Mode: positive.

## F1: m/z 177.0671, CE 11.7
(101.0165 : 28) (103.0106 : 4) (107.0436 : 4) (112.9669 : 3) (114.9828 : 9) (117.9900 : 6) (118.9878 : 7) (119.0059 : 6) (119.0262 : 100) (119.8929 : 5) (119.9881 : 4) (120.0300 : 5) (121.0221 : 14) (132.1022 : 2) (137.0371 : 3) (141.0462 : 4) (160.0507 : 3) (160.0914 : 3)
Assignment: Formula candidates: C6H13N2O2S+ 0.13. tR 9 s.

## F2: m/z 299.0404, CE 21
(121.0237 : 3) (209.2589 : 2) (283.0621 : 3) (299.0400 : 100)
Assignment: Ion formula probably C8H17KN2NaO4S+. Another ion of the same compound would help confirm this. tR 70 s.

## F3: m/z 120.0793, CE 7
(103.0530 : 16)[C8H7+] (104.0549 : 3) (120.0795 : 100)[precursor]
Assignment: Ion formula probably C8H10N+. (p = 0.68). tR 77 s.

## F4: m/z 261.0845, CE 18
(100.0744 : 5)[C5H10NO+] (101.0729 : 1) (112.0985 : 2) (113.1046 : 1) (130.9736 : 1) (131.1156 : 2) (139.1209 : 1)[C8H15N2+] (143.1137 : 3) (157.1313 : 13)[C8H17N2O+] (174.0184 : 2)[C4H9NNaO3S+] (184.0387 : 1)[C6H11NNaO2S+] (185.0671 : 1) (243.1073 : 1) (261.0850 : 100)[precursor]
Assignment: Tentatively 4-(2-Hydroxyethyl)-1-piperazineethanesulfonic acid, O=S(=O)(O)CCN1CCN(CCO)CC1 (C8H18N2O4S, [M+Na]+). (p = 0.59). tR 79 s.
Possible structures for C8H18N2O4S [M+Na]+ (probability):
  4-(2-Hydroxyethyl)-1-piperazineethanesulfonic acid, O=S(=O)(O)CCN1CCN(CCO)CC1: 0.59
  none of these: 0.41

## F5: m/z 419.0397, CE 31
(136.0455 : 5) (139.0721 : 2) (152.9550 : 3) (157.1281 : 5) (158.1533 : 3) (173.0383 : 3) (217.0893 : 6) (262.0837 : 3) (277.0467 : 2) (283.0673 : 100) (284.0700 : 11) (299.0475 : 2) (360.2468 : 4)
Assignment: Formula candidates: C11H21N2O9P2S+ 0.43. tR 80 s.

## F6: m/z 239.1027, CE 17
(100.0738 : 1) (100.0962 : 1) (112.0977 : 5) (128.0934 : 3) (130.1028 : 1) (131.1160 : 27)[C6H15N2O+ from *N1CCN(CCO)CC1] (132.1175 : 3) (141.1363 : 1) (143.1139 : 3) (152.0349 : 8) (192.0517 : 1) (195.0746 : 1) (208.0818 : 1) (221.0917 : 1) (237.0874 : 3) (239.1031 : 100)[precursor]
Assignment: [M+H]+ of C8H18N2O4S, probably 4-(2-Hydroxyethyl)-1-piperazineethanesulfonic acid, O=S(=O)(O)CCN1CCN(CCO)CC1. Class: Diazinanes. This scan alone may not settle the call. (p = 0.78). tR 82 s.
Possible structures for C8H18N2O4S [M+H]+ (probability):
  4-(2-Hydroxyethyl)-1-piperazineethanesulfonic acid, O=S(=O)(O)CCN1CCN(CCO)CC1: 0.78
  none of these: 0.22

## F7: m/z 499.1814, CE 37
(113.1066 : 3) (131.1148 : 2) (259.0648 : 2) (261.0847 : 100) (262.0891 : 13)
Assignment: Ion formula probably C16H36N4NaO8S2+. (p = 0.89). tR 82 s.

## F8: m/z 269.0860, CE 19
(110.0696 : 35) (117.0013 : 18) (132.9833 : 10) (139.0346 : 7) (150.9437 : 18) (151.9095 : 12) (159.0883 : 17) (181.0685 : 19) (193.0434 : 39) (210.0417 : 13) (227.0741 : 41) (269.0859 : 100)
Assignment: Ion formula probably C13H14N2NaO3+. This scan alone may not settle the call. tR 82 s.

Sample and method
Sample origin: Homo sapiens
Acquired on: Agilent 6550 QTOF
Material: follicular fluid
Method: RPLC positive mode
Run details: fertility status: Control; sample source: Follicular fluid
Project: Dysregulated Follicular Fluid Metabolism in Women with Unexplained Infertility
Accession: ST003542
